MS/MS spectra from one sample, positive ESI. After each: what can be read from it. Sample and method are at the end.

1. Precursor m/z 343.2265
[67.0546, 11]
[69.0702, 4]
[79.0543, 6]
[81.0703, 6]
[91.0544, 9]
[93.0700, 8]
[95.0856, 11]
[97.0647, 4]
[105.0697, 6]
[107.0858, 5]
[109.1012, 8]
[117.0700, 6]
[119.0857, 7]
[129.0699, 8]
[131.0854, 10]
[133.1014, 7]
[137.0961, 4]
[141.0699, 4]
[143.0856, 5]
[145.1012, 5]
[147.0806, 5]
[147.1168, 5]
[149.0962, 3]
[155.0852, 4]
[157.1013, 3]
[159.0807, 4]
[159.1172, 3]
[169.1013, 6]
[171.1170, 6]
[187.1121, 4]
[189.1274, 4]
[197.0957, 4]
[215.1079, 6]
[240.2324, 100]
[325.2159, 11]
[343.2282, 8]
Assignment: The ion is C22H31O3+. Some main peaks are unassigned, so the spectrum may be mixed. Eluted at 294 s.

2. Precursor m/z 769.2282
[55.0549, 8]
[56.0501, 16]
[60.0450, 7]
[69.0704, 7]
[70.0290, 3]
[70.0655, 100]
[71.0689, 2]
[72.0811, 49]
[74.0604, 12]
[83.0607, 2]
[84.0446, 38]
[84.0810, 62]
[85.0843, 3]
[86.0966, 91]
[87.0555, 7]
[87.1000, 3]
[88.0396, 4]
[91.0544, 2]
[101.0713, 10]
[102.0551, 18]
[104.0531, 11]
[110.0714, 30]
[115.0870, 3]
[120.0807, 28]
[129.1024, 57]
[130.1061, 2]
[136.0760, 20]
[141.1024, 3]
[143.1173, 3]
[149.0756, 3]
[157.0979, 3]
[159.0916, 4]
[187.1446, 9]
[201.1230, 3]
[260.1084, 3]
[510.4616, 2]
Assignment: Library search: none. No formula scored well. Fragments with one fitting formula: 136.0760 C8H10NO+, 129.1024 C6H13N2O+, 120.0807 C8H10N+, 110.0714 C5H8N3+, 102.0551 C4H8NO2+, 101.0713 C4H9N2O+, 87.0555 C3H7N2O+, 86.0966 C5H12N+, 84.0810 C5H10N+, 84.0446 C4H6NO+, 74.0604 C3H8NO+, 72.0811 C4H10N+, 70.0655 C4H8N+, 69.0704 C5H9+, 60.0450 C2H6NO+, 56.0501 C3H6N+, 55.0549 C4H7+. Eluted at 262 s.

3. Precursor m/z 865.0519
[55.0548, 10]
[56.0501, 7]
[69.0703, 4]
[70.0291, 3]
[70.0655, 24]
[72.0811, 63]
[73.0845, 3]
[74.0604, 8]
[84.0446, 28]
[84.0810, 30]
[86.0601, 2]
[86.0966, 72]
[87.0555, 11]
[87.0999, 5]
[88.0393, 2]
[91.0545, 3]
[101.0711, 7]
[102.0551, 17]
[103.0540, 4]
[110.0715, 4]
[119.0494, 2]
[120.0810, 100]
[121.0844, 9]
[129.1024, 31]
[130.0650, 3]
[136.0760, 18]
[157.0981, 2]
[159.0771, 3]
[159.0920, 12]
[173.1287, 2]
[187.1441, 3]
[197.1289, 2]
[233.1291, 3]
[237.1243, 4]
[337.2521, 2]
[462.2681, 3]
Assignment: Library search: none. No formula scored well. Fragments with one fitting formula: 159.0920 C10H11N2+, 136.0760 C8H10NO+, 129.1024 C6H13N2O+, 120.0810 C8H10N+, 102.0551 C4H8NO2+, 101.0711 C4H9N2O+, 87.0555 C3H7N2O+, 86.0966 C5H12N+, 84.0810 C5H10N+, 84.0446 C4H6NO+, 74.0604 C3H8NO+, 72.0811 C4H10N+, 70.0655 C4H8N+, 56.0501 C3H6N+, 55.0548 C4H7+. Eluted at 248 s.

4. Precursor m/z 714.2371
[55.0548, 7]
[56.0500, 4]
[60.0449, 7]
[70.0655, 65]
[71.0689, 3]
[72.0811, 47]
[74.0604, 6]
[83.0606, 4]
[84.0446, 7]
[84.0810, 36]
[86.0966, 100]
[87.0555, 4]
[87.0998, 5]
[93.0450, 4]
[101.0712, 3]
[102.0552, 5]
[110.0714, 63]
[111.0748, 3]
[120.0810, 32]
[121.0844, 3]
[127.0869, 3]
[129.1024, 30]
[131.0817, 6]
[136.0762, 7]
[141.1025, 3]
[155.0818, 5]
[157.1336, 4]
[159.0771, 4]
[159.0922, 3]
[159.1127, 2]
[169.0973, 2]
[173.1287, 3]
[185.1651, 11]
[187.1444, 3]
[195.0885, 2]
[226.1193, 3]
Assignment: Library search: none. Candidate ion formulas, none certain: C30H40N3O17+ 0.13. Fragments with one fitting formula: 155.0818 C7H11N2O2+, 136.0762 C8H10NO+, 131.0817 C5H11N2O2+, 129.1024 C6H13N2O+, 120.0810 C8H10N+, 110.0714 C5H8N3+, 102.0552 C4H8NO2+, 86.0966 C5H12N+, 84.0810 C5H10N+, 84.0446 C4H6NO+, 74.0604 C3H8NO+, 72.0811 C4H10N+, 70.0655 C4H8N+, 60.0449 C2H6NO+, 55.0548 C4H7+. Eluted at 262 s.

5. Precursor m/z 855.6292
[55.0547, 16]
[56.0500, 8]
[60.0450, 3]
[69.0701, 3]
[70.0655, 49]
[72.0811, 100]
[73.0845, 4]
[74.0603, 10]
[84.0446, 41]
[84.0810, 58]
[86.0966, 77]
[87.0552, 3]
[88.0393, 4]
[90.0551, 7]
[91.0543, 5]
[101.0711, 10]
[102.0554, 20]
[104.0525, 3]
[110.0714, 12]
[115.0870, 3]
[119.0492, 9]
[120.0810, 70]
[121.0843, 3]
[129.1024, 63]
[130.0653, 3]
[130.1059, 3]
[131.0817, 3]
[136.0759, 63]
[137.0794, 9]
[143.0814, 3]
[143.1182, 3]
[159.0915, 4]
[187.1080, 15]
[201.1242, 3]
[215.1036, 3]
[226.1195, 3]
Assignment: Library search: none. No formula scored well. Fragments with one fitting formula: 136.0759 C8H10NO+, 129.1024 C6H13N2O+, 120.0810 C8H10N+, 110.0714 C5H8N3+, 102.0554 C4H8NO2+, 101.0711 C4H9N2O+, 90.0551 C3H8NO2+, 86.0966 C5H12N+, 84.0810 C5H10N+, 84.0446 C4H6NO+, 74.0603 C3H8NO+, 72.0811 C4H10N+, 70.0655 C4H8N+, 56.0500 C3H6N+, 55.0547 C4H7+. Eluted at 257 s.

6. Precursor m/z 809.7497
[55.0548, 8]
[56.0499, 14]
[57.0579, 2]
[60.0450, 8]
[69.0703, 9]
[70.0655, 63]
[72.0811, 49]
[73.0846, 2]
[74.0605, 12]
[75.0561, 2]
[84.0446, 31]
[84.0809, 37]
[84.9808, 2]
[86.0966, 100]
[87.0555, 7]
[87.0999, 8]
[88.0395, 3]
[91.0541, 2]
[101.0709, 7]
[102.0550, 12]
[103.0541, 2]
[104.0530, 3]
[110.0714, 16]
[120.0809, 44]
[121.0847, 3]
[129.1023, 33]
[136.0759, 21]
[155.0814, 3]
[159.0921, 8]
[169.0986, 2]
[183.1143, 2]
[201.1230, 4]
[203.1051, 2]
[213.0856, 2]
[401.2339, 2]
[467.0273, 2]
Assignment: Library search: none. No formula scored well. Fragments with one fitting formula: 159.0921 C10H11N2+, 136.0759 C8H10NO+, 129.1023 C6H13N2O+, 120.0809 C8H10N+, 110.0714 C5H8N3+, 102.0550 C4H8NO2+, 101.0709 C4H9N2O+, 87.0555 C3H7N2O+, 86.0966 C5H12N+, 84.0809 C5H10N+, 84.0446 C4H6NO+, 74.0605 C3H8NO+, 72.0811 C4H10N+, 70.0655 C4H8N+, 69.0703 C5H9+, 60.0450 C2H6NO+, 56.0499 C3H6N+, 55.0548 C4H7+. Eluted at 299 s.

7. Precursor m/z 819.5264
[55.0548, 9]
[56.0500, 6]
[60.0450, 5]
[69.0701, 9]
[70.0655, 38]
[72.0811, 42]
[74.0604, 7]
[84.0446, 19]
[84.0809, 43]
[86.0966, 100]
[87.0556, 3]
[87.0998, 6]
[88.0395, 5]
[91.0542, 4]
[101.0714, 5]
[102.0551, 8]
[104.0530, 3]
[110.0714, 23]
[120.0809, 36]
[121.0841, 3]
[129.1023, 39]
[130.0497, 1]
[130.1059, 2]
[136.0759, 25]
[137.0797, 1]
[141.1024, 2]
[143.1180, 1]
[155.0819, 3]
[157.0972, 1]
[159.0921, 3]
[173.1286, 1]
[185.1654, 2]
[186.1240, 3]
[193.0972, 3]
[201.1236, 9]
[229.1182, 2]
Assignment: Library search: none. No formula scored well. Fragments with one fitting formula: 136.0759 C8H10NO+, 129.1023 C6H13N2O+, 120.0809 C8H10N+, 110.0714 C5H8N3+, 102.0551 C4H8NO2+, 101.0714 C4H9N2O+, 88.0395 C3H6NO2+, 86.0966 C5H12N+, 84.0809 C5H10N+, 84.0446 C4H6NO+, 74.0604 C3H8NO+, 72.0811 C4H10N+, 70.0655 C4H8N+, 69.0701 C5H9+, 56.0500 C3H6N+, 55.0548 C4H7+. Eluted at 300 s.

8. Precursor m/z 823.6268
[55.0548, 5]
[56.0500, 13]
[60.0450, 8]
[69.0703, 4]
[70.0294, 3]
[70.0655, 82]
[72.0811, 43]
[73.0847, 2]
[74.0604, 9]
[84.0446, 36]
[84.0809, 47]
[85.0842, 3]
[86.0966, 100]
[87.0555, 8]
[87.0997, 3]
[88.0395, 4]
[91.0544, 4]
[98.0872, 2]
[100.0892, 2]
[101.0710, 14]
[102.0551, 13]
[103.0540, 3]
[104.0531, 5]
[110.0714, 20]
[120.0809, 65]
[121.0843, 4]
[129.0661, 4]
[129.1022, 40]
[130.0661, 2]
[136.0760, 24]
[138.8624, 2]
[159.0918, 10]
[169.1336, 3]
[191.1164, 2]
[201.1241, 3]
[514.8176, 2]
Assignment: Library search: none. No formula scored well. Fragments with one fitting formula: 159.0918 C10H11N2+, 136.0760 C8H10NO+, 120.0809 C8H10N+, 110.0714 C5H8N3+, 102.0551 C4H8NO2+, 101.0710 C4H9N2O+, 87.0555 C3H7N2O+, 86.0966 C5H12N+, 84.0809 C5H10N+, 84.0446 C4H6NO+, 74.0604 C3H8NO+, 72.0811 C4H10N+, 70.0655 C4H8N+, 60.0450 C2H6NO+, 56.0500 C3H6N+, 55.0548 C4H7+. Eluted at 309 s.

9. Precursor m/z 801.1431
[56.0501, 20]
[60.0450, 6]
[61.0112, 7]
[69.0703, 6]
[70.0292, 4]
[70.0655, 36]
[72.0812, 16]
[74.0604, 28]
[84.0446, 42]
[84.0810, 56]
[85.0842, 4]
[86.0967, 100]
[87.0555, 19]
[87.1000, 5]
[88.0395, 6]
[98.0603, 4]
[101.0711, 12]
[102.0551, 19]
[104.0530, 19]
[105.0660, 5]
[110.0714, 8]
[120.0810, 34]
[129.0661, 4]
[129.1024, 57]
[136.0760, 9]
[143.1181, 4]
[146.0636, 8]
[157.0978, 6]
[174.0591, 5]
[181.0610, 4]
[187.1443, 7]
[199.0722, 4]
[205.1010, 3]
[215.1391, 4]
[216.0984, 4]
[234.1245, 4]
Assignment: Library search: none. No formula scored well. Fragments with one fitting formula: 157.0978 C7H13N2O2+, 136.0760 C8H10NO+, 129.1024 C6H13N2O+, 120.0810 C8H10N+, 110.0714 C5H8N3+, 102.0551 C4H8NO2+, 101.0711 C4H9N2O+, 88.0395 C3H6NO2+, 87.0555 C3H7N2O+, 86.0967 C5H12N+, 84.0810 C5H10N+, 84.0446 C4H6NO+, 74.0604 C3H8NO+, 72.0812 C4H10N+, 70.0655 C4H8N+, 69.0703 C5H9+, 60.0450 C2H6NO+, 56.0501 C3H6N+. Eluted at 241 s.

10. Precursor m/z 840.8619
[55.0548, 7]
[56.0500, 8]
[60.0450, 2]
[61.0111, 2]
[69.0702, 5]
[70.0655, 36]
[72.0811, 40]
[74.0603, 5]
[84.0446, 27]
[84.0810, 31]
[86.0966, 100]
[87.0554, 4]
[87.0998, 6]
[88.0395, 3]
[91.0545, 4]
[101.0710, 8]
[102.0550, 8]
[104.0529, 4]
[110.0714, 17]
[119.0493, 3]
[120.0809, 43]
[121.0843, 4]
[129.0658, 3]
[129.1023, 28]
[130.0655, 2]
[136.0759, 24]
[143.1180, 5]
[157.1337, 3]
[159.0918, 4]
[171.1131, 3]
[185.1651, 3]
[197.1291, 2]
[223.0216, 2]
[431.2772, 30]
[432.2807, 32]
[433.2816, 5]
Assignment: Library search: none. No formula scored well. Fragments with one fitting formula: 143.1180 C7H15N2O+, 136.0759 C8H10NO+, 129.1023 C6H13N2O+, 120.0809 C8H10N+, 110.0714 C5H8N3+, 102.0550 C4H8NO2+, 101.0710 C4H9N2O+, 86.0966 C5H12N+, 84.0810 C5H10N+, 84.0446 C4H6NO+, 74.0603 C3H8NO+, 72.0811 C4H10N+, 70.0655 C4H8N+, 56.0500 C3H6N+, 55.0548 C4H7+. Eluted at 297 s.

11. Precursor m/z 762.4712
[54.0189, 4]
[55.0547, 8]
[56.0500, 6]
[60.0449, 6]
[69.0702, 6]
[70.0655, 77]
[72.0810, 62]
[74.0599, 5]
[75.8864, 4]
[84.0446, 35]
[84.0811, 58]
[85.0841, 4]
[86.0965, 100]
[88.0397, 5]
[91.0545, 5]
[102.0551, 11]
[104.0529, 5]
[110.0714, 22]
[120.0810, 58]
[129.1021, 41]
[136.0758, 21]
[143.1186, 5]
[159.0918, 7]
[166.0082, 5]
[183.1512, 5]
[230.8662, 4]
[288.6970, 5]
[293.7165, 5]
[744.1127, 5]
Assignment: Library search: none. No formula scored well. Fragments with one fitting formula: 159.0918 C10H11N2+, 143.1186 C7H15N2O+, 136.0758 C8H10NO+, 120.0810 C8H10N+, 110.0714 C5H8N3+, 102.0551 C4H8NO2+, 86.0965 C5H12N+, 84.0811 C5H10N+, 84.0446 C4H6NO+, 74.0599 C3H8NO+, 72.0810 C4H10N+, 70.0655 C4H8N+, 69.0702 C5H9+, 60.0449 C2H6NO+, 56.0500 C3H6N+, 55.0547 C4H7+. Eluted at 301 s.

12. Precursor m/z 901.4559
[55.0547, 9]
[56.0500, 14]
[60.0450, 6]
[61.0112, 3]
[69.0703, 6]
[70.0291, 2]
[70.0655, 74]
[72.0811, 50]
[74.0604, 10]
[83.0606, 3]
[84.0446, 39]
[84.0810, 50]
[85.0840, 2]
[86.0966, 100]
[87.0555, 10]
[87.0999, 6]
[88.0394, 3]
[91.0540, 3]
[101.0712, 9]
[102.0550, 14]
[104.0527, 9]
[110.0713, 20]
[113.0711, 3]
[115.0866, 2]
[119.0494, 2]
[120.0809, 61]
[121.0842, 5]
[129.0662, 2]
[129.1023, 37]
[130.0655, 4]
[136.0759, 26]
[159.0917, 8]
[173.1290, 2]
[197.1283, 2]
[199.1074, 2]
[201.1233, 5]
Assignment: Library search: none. No formula scored well. Fragments with one fitting formula: 159.0917 C10H11N2+, 136.0759 C8H10NO+, 129.1023 C6H13N2O+, 120.0809 C8H10N+, 110.0713 C5H8N3+, 102.0550 C4H8NO2+, 101.0712 C4H9N2O+, 87.0555 C3H7N2O+, 86.0966 C5H12N+, 84.0810 C5H10N+, 84.0446 C4H6NO+, 74.0604 C3H8NO+, 72.0811 C4H10N+, 70.0655 C4H8N+, 69.0703 C5H9+, 60.0450 C2H6NO+, 56.0500 C3H6N+, 55.0547 C4H7+. Eluted at 304 s.

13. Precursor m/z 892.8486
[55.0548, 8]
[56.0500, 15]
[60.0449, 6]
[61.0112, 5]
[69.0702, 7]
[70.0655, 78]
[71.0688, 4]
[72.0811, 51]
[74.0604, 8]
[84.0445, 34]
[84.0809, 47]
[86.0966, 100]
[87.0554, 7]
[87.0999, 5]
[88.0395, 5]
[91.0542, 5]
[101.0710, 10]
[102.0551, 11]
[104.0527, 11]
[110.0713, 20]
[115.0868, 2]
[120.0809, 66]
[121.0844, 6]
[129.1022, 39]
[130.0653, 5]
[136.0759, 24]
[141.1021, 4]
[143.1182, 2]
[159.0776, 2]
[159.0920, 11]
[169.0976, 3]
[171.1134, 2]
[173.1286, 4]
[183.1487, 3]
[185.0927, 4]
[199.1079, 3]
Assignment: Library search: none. No formula scored well. Fragments with one fitting formula: 159.0920 C10H11N2+, 136.0759 C8H10NO+, 120.0809 C8H10N+, 110.0713 C5H8N3+, 102.0551 C4H8NO2+, 101.0710 C4H9N2O+, 91.0542 C7H7+, 88.0395 C3H6NO2+, 87.0554 C3H7N2O+, 86.0966 C5H12N+, 84.0809 C5H10N+, 84.0445 C4H6NO+, 74.0604 C3H8NO+, 72.0811 C4H10N+, 70.0655 C4H8N+, 69.0702 C5H9+, 60.0449 C2H6NO+, 56.0500 C3H6N+, 55.0548 C4H7+. Eluted at 303 s.

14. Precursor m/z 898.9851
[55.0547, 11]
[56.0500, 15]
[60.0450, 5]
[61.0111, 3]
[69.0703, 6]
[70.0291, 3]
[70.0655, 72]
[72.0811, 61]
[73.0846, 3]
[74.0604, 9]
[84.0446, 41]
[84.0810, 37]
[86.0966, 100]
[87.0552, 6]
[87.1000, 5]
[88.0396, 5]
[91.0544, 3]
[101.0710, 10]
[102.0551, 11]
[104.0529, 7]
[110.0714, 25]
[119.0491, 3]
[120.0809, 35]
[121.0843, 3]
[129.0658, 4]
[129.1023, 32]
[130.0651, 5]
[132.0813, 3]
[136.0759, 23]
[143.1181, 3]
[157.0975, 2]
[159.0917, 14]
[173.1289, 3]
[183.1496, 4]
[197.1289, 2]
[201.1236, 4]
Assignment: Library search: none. No formula scored well. Fragments with one fitting formula: 159.0917 C10H11N2+, 136.0759 C8H10NO+, 130.0651 C9H8N+, 129.1023 C6H13N2O+, 120.0809 C8H10N+, 110.0714 C5H8N3+, 102.0551 C4H8NO2+, 101.0710 C4H9N2O+, 87.0552 C3H7N2O+, 86.0966 C5H12N+, 84.0810 C5H10N+, 84.0446 C4H6NO+, 74.0604 C3H8NO+, 72.0811 C4H10N+, 70.0655 C4H8N+, 69.0703 C5H9+, 60.0450 C2H6NO+, 56.0500 C3H6N+, 55.0547 C4H7+. Eluted at 291 s.

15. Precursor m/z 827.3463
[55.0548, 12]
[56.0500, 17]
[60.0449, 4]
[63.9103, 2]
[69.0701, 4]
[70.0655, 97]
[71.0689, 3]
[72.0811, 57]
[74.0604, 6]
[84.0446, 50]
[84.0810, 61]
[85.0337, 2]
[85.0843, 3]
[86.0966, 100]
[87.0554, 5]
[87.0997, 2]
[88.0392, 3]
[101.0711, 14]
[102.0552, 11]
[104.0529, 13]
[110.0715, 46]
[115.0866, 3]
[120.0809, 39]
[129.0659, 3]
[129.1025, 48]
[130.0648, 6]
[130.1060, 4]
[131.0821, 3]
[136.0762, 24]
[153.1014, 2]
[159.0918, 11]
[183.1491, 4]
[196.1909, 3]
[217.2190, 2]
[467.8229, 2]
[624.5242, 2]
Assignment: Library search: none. No formula scored well. Fragments with one fitting formula: 159.0918 C10H11N2+, 136.0762 C8H10NO+, 130.0648 C9H8N+, 129.1025 C6H13N2O+, 120.0809 C8H10N+, 110.0715 C5H8N3+, 102.0552 C4H8NO2+, 101.0711 C4H9N2O+, 86.0966 C5H12N+, 84.0810 C5H10N+, 84.0446 C4H6NO+, 74.0604 C3H8NO+, 72.0811 C4H10N+, 70.0655 C4H8N+, 56.0500 C3H6N+, 55.0548 C4H7+. Eluted at 267 s.
